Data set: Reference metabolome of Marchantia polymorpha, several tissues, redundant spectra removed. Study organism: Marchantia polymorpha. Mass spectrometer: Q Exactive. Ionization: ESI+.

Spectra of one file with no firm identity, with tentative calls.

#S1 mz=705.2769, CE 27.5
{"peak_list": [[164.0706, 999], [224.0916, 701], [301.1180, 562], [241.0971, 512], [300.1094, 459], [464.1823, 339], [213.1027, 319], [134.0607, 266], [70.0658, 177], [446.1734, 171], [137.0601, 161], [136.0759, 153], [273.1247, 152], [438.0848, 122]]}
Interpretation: By mass alone: 137.0601 C8H9O2+, 136.0759 C8H10NO+, 70.0658 C4H8N+.

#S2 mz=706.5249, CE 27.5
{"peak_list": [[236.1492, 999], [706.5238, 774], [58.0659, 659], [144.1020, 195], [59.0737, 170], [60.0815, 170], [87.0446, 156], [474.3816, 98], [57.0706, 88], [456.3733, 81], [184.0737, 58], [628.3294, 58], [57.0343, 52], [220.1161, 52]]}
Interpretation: By mass alone: 144.1020 C7H14NO2+, 87.0446 C4H7O2+.

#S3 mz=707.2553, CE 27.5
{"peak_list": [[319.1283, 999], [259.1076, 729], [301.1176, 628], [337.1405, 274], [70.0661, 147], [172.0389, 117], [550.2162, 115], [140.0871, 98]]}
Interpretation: No confident match or formula.
